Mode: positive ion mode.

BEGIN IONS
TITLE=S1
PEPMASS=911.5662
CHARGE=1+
283.0345 70
627.4136 2
629.6233 32 C41H82NaO2+
651.5888 100
652.2627 4
669.6443 7
END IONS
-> C47H85NaO13P+; most likely C47H85O13P as [M+Na]+. No structure assigned. A better scan would help confirm this. Confidence 0.72. Eluted at 1086 s.

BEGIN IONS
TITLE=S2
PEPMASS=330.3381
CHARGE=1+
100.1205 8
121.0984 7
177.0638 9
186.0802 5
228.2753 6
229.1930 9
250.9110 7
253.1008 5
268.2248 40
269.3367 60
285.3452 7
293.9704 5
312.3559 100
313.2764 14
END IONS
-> Tentative composition C20H44NO2+. Much of the strong signal is not assigned to this ion. Eluted at 1090 s.

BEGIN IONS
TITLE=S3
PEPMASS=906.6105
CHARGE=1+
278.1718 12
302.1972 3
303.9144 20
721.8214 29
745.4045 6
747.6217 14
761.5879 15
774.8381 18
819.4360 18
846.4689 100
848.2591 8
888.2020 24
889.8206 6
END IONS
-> Tentative composition C47H89NO13P+. Much of the strong signal is not assigned to this ion. Eluted at 1084 s.

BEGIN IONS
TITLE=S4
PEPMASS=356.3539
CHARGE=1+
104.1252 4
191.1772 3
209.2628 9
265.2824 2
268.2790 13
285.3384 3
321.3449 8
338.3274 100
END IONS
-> Tentative composition C22H46NO2+. Much of the strong signal is not assigned to this ion. Eluted at 1087 s.

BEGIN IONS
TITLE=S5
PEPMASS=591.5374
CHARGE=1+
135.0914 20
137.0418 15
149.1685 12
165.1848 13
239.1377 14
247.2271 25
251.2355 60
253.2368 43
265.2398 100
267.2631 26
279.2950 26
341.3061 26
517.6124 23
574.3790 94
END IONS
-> Tentative composition C38H71O4+. Much of the strong signal is not assigned to this ion. Eluted at 1083 s.

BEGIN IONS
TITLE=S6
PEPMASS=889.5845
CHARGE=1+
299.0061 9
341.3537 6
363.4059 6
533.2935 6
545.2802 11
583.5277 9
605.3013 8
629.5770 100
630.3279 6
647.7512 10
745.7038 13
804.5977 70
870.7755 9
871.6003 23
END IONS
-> Tentative composition C47H86O13P+. A better scan would help confirm this. Eluted at 1079 s.

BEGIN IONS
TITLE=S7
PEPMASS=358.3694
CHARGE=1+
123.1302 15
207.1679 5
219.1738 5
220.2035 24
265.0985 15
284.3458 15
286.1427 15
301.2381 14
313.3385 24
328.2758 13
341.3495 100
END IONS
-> Tentative composition C22H48NO2+. Eluted at 1085 s.

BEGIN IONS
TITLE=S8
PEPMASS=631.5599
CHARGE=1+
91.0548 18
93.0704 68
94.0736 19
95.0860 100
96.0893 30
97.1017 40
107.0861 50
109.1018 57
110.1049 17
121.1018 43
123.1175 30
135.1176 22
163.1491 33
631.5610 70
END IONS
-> Small ions: 163.1491 C12H19+, 135.1176 C10H15+, 123.1175 C9H15+, 121.1018 C9H13+, 109.1018 C8H13+, 107.0861 C8H11+, 97.1017 C7H13+, 95.0860 C7H11+, 93.0704 C7H9+, 91.0548 C7H7+. Often a marker: 91.0548 (benzyl or tropylium); isomers are possible. Formula: undetermined. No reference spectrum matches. Eluted at 1087 s.

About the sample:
Organism or sample type: Homo sapiens
Acquired on: LTQ Orbitrap Velos
Preparation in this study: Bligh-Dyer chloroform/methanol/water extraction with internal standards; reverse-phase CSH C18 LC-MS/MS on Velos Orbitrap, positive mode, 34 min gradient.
Material: cells
Treatment: viral protein N plasmid
Time: 48 h
Strain: HEK293T
Project: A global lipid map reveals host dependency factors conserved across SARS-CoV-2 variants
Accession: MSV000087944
